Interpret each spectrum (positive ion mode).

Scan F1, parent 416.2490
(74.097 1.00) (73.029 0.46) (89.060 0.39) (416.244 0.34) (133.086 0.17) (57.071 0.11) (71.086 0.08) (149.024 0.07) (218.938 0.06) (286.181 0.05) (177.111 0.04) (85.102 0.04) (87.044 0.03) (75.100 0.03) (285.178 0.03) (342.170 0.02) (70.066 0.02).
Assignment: Best ion formula, uncertain: C17H38NO10+. Confidence 0.52. Observed at 2.5 min.
Fragment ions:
- 416.244 = C17H38NO10+ precursor
- 149.024 = C8H5O3+
- 89.060 = C4H9O2+
- 73.029 = C3H5O2+
- 71.086 = C5H11+
- 57.071 = C4H9+

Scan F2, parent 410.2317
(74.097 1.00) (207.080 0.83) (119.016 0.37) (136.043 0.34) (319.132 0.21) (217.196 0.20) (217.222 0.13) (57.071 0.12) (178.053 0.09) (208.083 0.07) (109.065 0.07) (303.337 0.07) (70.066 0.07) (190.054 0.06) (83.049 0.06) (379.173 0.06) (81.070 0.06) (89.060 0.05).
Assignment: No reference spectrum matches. Formula: undetermined. Low-mass fragments fit 109.065 C7H9O+, 89.060 C4H9O2+, 83.049 C5H7O+, 81.070 C6H9+. Observed at 2.4 min.

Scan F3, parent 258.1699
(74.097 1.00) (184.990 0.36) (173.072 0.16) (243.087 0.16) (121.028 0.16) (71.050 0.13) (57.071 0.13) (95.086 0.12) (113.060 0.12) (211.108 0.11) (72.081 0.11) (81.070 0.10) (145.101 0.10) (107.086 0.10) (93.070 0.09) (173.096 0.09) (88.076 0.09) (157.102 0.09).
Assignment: Best ion formula, uncertain: C13H24NO4+. Confidence 0.67. Observed at 2.5 min.
Fragment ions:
- 173.096 = C12H13O+ (loss of CH11NO3)
- 157.102 = C12H13+ (loss of CH11NO4)
- 121.028 = C7H5O2+ (loss of C6H19NO2)
- 113.060 = C6H9O2+ (loss of C7H15NO2)
- 107.086 = C8H11+ (loss of C5H13NO4)
- 95.086 = C7H11+ (loss of C6H13NO4)
- 93.070 = C7H9+ (loss of C6H15NO4)
- 88.076 = C4H10NO+ (loss of C9H14O3)
- 81.070 = C6H9+ (loss of C7H15NO4)
- 74.097 = C4H12N+ (loss of C9H12O4)
- 72.081 = C4H10N+ (loss of C9H14O4)
- 71.050 = C4H7O+ (loss of C9H17NO3)
- 57.071 = C4H9+

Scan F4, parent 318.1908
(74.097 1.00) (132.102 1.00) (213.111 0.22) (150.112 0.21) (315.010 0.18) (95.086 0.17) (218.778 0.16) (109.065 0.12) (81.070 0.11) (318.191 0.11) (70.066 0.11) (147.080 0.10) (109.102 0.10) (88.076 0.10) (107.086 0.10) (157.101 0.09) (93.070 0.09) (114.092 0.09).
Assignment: Best ion formula, uncertain: C15H28NO6+. Confidence 0.58. Observed at 2.4 min.
Fragment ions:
- 318.191 = C15H28NO6+ precursor
- 157.101 = C12H13+ (loss of C3H15NO6)
- 150.112 = C6H16NO3+ (loss of C9H12O3)
- 147.080 = C10H11O+ (loss of C5H17NO5)
- 132.102 = C6H14NO2+ (loss of C9H14O4)
- 114.092 = C6H12NO+
- 109.102 = C8H13+
- 109.065 = C7H9O+
- 107.086 = C8H11+
- 95.086 = C7H11+
- 93.070 = C7H9+
- 88.076 = C4H10NO+
- 81.070 = C6H9+
- 74.097 = C4H12N+
- 70.066 = C4H8N+

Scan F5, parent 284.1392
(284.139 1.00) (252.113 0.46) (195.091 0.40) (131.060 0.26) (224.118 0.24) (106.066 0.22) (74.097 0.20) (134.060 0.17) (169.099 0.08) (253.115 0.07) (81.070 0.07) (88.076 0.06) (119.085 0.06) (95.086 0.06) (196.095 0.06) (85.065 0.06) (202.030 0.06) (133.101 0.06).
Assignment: Best ion formula, uncertain: C16H18N3O2+. Confidence 0.60. Observed at 2.5 min.
Fragment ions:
- 284.139 = C16H18N3O2+ precursor
- 252.113 = C15H14N3O+ (loss of CH4O)
- 224.118 = C14H14N3+ (loss of C2H4O2)
- 195.091 = C13H11N2+ (loss of C3H7NO2)
- 134.060 = C8H8NO+ (loss of C8H10N2O)
- 131.060 = C8H7N2+ (loss of C8H11NO2)
- 119.085 = C9H11+ (loss of C7H7N3O2)
- 106.066 = C7H8N+ (loss of C9H10N2O2)
- 95.086 = C7H11+ (loss of C9H7N3O2)
- 88.076 = C4H10NO+ (loss of C12H8N2O)
- 85.065 = C5H9O+ (loss of C11H9N3O)
- 81.070 = C6H9+
- 74.097 = C4H12N+

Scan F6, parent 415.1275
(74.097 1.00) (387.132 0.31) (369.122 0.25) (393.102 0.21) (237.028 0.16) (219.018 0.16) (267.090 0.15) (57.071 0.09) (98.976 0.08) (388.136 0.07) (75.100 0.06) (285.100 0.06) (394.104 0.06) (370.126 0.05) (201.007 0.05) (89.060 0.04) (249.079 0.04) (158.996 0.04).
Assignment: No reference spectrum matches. Formula: undetermined. Precursor loses CO to 387.132, CH2O2 to 369.122. Observed at 2.3 min.

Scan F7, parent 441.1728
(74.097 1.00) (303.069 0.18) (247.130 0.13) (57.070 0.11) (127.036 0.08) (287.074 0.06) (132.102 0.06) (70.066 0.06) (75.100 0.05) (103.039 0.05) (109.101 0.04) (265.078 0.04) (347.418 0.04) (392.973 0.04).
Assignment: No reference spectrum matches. Formula: undetermined. Low-mass fragments fit 132.102 C6H14NO2+, 74.097 C4H12N+, 70.066 C4H8N+. Observed at 2.3 min.

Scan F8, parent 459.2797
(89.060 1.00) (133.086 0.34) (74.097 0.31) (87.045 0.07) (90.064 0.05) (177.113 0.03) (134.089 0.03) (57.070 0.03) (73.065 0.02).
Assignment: Likely decaethylene glycol, OCCOCCOCCOCCOCCOCCOCCOCCOCCOCCO (C20H42O11, [M+H]+). Likely class: Organooxygen compounds. Confidence 0.89. Observed at 2.4 min.
Possible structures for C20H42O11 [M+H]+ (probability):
- decaethylene glycol, OCCOCCOCCOCCOCCOCCOCCOCCOCCOCCO, p=89%
- not listed, p=11%
Fragment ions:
- 89.060 = C4H9O2+ (*CCOCCO)
- 87.045 = C4H7O2+

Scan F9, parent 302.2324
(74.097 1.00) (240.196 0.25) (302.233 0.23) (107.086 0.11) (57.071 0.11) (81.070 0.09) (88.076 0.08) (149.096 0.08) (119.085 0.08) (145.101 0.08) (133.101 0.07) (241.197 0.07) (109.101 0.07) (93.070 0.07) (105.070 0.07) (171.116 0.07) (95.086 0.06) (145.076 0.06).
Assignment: Best ion formula, uncertain: C16H32NO4+. Confidence 0.63. Observed at 2.5 min.
Fragment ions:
- 302.233 = C16H32NO4+ precursor
- 240.196 = C14H26NO2+ (loss of C2H6O2)
- 171.116 = C13H15+ (loss of C3H17NO4)
- 149.096 = C10H13O+ (loss of C6H19NO3)
- 119.085 = C9H11+ (loss of C7H21NO4)
- 109.101 = C8H13+ (loss of C8H19NO4)
- 107.086 = C8H11+ (loss of C8H21NO4)
- 105.070 = C8H9+ (loss of C8H23NO4)
- 95.086 = C7H11+
- 93.070 = C7H9+
- 88.076 = C4H10NO+
- 81.070 = C6H9+
- 74.097 = C4H12N+
- 57.071 = C4H9+

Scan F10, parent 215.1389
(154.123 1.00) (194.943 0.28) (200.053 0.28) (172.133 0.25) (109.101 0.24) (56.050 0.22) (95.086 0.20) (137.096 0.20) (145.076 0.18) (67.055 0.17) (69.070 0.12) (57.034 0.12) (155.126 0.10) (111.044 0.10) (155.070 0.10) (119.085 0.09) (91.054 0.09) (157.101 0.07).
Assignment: Best ion formula, uncertain: C10H19N2O3+. Confidence 0.60. Observed at 2.4 min.
Fragment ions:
- 172.133 = C9H18NO2+ (loss of HNCO)
- 155.070 = C8H11O3+ (loss of C2H8N2)
- 154.123 = C9H16NO+ (loss of CH3NO2)
- 145.076 = C9H9N2+ (loss of CH10O3)
- 137.096 = C9H13O+ (loss of CH6N2O2)
- 119.085 = C9H11+ (loss of CH8N2O3)
- 111.044 = C6H7O2+ (loss of C4H12N2O)
- 109.101 = C8H13+ (loss of C2H6N2O3)
- 95.086 = C7H11+ (loss of C3H8N2O3)
- 91.054 = C7H7+ (loss of C3H12N2O3)
- 69.070 = C5H9+ (loss of C5H10N2O3)
- 67.055 = C5H7+ (loss of C5H12N2O3)
- 57.034 = C3H5O+ (loss of C7H14N2O2)
- 56.050 = C3H6N+ (loss of C7H13NO3)

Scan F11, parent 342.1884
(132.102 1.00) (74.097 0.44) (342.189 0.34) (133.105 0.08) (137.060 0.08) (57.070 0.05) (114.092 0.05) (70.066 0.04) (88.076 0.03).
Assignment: Best ion formula, uncertain: C15H29NNaO6+. Another ion of the same compound would help confirm this. Confidence 0.59. Observed at 2.4 min.
Fragment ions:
- 342.189 = C15H29NNaO6+ precursor
- 137.060 = C8H9O2+
- 132.102 = C6H14NO2+
- 114.092 = C6H12NO+
- 74.097 = C4H12N+
- 70.066 = C4H8N+
- 57.070 = C4H9+

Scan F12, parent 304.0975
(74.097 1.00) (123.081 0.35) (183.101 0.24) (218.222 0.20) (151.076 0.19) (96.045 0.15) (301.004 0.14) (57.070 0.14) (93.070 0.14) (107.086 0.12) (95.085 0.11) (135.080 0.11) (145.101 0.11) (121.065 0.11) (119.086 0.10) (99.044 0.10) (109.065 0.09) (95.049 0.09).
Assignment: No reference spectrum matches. Ranked ion formulas (unconfirmed): C16H15FNO4+ 0.10. Low-mass fragments fit 151.076 C9H11O2+, 135.080 C9H11O+, 123.081 C8H11O+, 121.065 C8H9O+, 119.086 C9H11+, 109.065 C7H9O+, 107.086 C8H11+, 99.044 C5H7O2+, 96.045 C5H6NO+, 95.085 C7H11+, 95.049 C6H7O+, 93.070 C7H9+, 74.097 C4H12N+, 57.070 C4H9+. Observed at 2.4 min.

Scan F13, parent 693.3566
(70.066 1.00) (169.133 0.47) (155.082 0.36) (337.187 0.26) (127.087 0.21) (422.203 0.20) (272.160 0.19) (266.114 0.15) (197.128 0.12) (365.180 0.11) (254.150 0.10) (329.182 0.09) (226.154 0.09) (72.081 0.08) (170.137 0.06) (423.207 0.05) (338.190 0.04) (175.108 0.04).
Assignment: C31H49N8O10+; most likely C31H48N8O10 as [M+H]+. No structure assigned. Likely class: Polypeptides. Confidence 0.82. Observed at 2.4 min.
Possible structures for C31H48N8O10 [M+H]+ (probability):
- CC(C)C(NC(=O)C1CCCN1C(=O)CNC(=O)C1CCC(=O)N1)C(=O)NCC(=O)N1CCCC1C(=O)NC(C(=O)NCC(=O)O)C(C)C (in silico), p=14%
- not listed, p=86%
Fragment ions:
- 365.180 = C16H29O9+
- 329.182 = C14H25N4O5+
- 272.160 = C12H22N3O4+
- 266.114 = C12H16N3O4+
- 254.150 = C12H20N3O3+
- 197.128 = C10H17N2O2+
- 169.133 = C9H17N2O+
- 155.082 = C7H11N2O2+
- 127.087 = C6H11N2O+
- 72.081 = C4H10N+
- 70.066 = C4H8N+

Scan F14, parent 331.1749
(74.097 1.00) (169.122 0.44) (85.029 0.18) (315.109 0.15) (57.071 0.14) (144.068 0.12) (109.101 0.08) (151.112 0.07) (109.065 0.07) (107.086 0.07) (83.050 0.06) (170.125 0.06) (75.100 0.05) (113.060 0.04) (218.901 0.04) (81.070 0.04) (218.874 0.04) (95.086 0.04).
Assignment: Best ion formula, uncertain: C16H27O7+. Much of the strong signal is not assigned to this ion. Observed at 2.3 min.

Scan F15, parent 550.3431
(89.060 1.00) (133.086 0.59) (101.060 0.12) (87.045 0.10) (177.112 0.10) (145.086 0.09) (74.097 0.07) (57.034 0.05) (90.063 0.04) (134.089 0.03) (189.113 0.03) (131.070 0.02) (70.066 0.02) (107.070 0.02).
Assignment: [M+NH4]+ of C23H48O13; a weak lead is OCCOCCOCCOCC(COCCOCCO)(COCCOCCO)COCCOCCO or something close to it. Confidence 0.51. Observed at 2.4 min.
Fragment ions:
- 177.112 = C8H17O4+
- 101.060 = C5H9O2+
- 89.060 = C4H9O2+
- 87.045 = C4H7O2+
- 57.034 = C3H5O+

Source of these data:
Source given for the study: environmental samples
Mass spectrometer: Q Exactive HF
Preparation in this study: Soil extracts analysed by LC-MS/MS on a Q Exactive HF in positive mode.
Setting: forest
Method: positive mode LC-MS/MS, Q Exactive HF
Material: forest soil
Dataset: Tuebingen Forest Soil Meta-Metabolome
Tags: Soil, Meta-Metabolome
